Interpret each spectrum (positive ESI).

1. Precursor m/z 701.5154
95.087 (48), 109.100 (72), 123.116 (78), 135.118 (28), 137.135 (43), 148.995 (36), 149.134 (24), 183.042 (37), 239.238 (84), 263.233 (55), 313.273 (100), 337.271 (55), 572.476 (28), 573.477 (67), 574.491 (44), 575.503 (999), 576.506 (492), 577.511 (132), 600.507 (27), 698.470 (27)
Tentatively 1-palmitoyl-2-linoleoyl-glycero-3-phosphoethanol, CCCCCC=CCC=CCCCCCCCC(=O)OC(COC(=O)CCCCCCCCCCCCCCC)COP(=O)(O)OCC or a related isomer (C39H73O8P, [M+H]+). Class: Glycerophospholipids. (p = 0.55). Retention 539 s.
Annotated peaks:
239.238 C16H31O+
313.273 C19H37O3+
575.503 C37H67O4+
Possible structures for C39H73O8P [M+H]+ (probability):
1-palmitoyl-2-linoleoyl-glycero-3-phosphoethanol, CCCCCC=CCC=CCCCCCCCC(=O)OC(COC(=O)CCCCCCCCCCCCCCC)COP(=O)(O)OCC (0.55)
CCCCCC=CCC=CCCCCCCCC(=O)OCC(COP(=O)(O)OCC)OC(=O)CCCCCCCCCCCCCCC (0.13)
CCCCCC=CCC=CCCCCCCCC(=O)OC(COC(=O)C(C)CCCCCCCCCCCCC)COP(=O)(O)OCC (0.03)
not listed (0.29)

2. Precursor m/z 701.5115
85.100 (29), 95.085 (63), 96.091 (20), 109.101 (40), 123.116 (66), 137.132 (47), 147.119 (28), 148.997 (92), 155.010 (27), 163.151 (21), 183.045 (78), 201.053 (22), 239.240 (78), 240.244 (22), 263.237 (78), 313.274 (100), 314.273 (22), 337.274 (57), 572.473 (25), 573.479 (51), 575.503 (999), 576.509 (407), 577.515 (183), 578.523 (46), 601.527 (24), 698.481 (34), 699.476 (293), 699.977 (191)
Tentatively 1-palmitoyl-2-linoleoyl-glycero-3-phosphoethanol, CCCCCC=CCC=CCCCCCCCC(=O)OC(COC(=O)CCCCCCCCCCCCCCC)COP(=O)(O)OCC or a related isomer (C39H73O8P, [M+H]+). Class: Glycerophospholipids. (p = 0.64). Retention 571 s.
Annotated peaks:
95.085 C7H11+
109.101 C8H13+
123.116 C9H15+
137.132 C10H17+
183.045 C12H7O2+
263.237 C18H31O+
313.274 C19H37O3+
337.274 C21H37O3+
575.503 C37H67O4+
Possible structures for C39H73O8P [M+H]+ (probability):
1-palmitoyl-2-linoleoyl-glycero-3-phosphoethanol, CCCCCC=CCC=CCCCCCCCC(=O)OC(COC(=O)CCCCCCCCCCCCCCC)COP(=O)(O)OCC (0.64)
CCCCCC=CCC=CCCCCCCCC(=O)OCC(COP(=O)(O)OCC)OC(=O)CCCCCCCCCCCCCCC (0.11)
CCCCCC=CCC=CCCCCCCCC(=O)OC(COC(=O)C(C)CCCCCCCCCCCCC)COP(=O)(O)OCC (0.06)
CCCCCCCC=CCCCCCCCC(=O)OCC(COP(=O)(O)OCC)OC(=O)CCCCCCCC=CCCCCCCC (0.04)
CCCCCC=CCCCCCCCC(=O)OCC(COP(=O)(O)OCC)OC(=O)CCCCCCCC=CCCCCCCCCC (0.04)
not listed (0.11)

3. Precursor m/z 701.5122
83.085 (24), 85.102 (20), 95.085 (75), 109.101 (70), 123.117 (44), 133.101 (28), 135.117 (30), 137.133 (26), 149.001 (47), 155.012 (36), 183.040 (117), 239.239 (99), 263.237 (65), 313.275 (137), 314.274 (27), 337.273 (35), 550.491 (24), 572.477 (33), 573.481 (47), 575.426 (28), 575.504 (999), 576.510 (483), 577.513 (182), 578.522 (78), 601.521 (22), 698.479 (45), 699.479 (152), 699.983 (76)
Tentatively 1-palmitoyl-2-linoleoyl-glycero-3-phosphoethanol, CCCCCC=CCC=CCCCCCCCC(=O)OC(COC(=O)CCCCCCCCCCCCCCC)COP(=O)(O)OCC or a related isomer (C39H73O8P, [M+H]+). Class: Glycerophospholipids. (p = 0.55). Retention 569 s.
Annotated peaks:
95.085 C7H11+
109.101 C8H13+
123.117 C9H15+
149.001 C4H6O4P+
263.237 C18H31O+
313.275 C19H37O3+
575.504 C37H67O4+
Possible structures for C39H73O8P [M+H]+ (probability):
1-palmitoyl-2-linoleoyl-glycero-3-phosphoethanol, CCCCCC=CCC=CCCCCCCCC(=O)OC(COC(=O)CCCCCCCCCCCCCCC)COP(=O)(O)OCC (0.55)
CCCCCC=CCC=CCCCCCCCC(=O)OCC(COP(=O)(O)OCC)OC(=O)CCCCCCCCCCCCCCC (0.13)
CCCCCC=CCC=CCCCCCCCC(=O)OC(COC(=O)C(C)CCCCCCCCCCCCC)COP(=O)(O)OCC (0.03)
not listed (0.29)

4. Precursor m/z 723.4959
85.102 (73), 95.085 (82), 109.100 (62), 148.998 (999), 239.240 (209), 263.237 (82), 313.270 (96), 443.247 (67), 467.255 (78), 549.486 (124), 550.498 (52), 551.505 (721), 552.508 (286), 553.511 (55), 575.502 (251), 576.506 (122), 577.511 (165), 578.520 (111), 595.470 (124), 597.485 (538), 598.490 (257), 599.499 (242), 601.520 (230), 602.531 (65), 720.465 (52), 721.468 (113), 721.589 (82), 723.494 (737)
Best ion formula, uncertain: C39H73NaO8P+. Another ion of the same compound would help confirm this. (p = 0.60). Retention 583 s.
Annotated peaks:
85.102 C6H13+
95.085 C7H11+
109.100 C8H13+
148.998 C2H7NaO4P+
263.237 C18H31O+
467.255 C23H41NaO6P+
551.505 C35H67O4+
599.499 C37H68NaO4+
601.520 C37H70NaO4+
723.494 C39H73NaO8P+ precursor

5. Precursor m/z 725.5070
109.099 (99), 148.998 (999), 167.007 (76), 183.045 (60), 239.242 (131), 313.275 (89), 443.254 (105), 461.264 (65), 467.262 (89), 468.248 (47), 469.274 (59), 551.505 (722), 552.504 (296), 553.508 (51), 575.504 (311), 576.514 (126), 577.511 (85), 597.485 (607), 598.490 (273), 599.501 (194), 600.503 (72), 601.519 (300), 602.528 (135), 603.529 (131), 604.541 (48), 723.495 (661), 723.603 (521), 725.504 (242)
Ion C39H75NaO8P+, likely [M+Na]+ of C39H75O8P; structure open. Class: Glycerophospholipids. This scan alone may not settle the call. (p = 0.85). Retention 579 s.
Annotated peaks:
148.998 C2H7NaO4P+
167.007 C2H9NaO5P+
313.275 C19H37O3+
576.514 C37H68O4+•
599.501 C37H68NaO4+
601.519 C37H70NaO4+
725.504 C39H75NaO8P+ precursor
Possible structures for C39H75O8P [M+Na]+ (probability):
1-palmitoyl-2-oleoyl-glycero-3-phosphoethanol, CCCCCCCCC=CCCCCCCCC(=O)OC(COC(=O)CCCCCCCCCCCCCCC)COP(=O)(O)OCC (0.30)
CCCCCCCCC=CCCCCCCCC(=O)OCC(COP(=O)(O)OCC)OC(=O)CCCCCCCCCCCCCCC (0.09)
not listed (0.61)

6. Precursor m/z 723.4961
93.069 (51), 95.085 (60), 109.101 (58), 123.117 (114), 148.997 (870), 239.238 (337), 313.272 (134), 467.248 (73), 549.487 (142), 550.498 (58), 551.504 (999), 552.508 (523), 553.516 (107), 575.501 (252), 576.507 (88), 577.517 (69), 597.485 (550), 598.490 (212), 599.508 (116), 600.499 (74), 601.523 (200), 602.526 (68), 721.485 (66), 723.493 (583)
Best ion formula, uncertain: C41H72O8P+. The call may need more than this one scan. Retention 551 s.

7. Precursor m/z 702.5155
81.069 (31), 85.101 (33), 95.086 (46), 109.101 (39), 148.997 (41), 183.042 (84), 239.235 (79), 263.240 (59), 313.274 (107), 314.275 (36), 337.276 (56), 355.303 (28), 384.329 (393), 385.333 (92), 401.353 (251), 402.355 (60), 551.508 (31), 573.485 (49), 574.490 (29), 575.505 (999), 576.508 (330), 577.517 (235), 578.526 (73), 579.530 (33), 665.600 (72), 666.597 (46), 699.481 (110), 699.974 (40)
Tentatively 1-palmitoyl-2-linoleoyl-glycero-3-phosphoethanol, CCCCCC=CCC=CCCCCCCCC(=O)OC(COC(=O)CCCCCCCCCCCCCCC)COP(=O)(O)OCC or a related isomer (C39H73O8P, [M+H]+). Class: Glycerophospholipids. The selected precursor is its M+1 isotope peak. (p = 0.56). Retention 578 s.

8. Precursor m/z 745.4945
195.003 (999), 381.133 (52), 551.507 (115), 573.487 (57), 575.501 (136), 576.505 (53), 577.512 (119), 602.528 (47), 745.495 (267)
Ion C38H75NaO10P+, likely [M+Na]+ of C38H75O10P; structure open. Class: Glycerophospholipids. (p = 0.88). Retention 545 s.
Annotated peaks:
195.003 C3H9NaO6P+
551.507 C35H67O4+
745.495 C38H75NaO10P+ precursor

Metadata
MS platform: maXis
This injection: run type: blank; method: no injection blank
Data set: GFOP - Food - Plate2 fruit vegetable
Tags: Global FoodOmics, GFOP, Food, fruit, vegetable, microbiome
Accession: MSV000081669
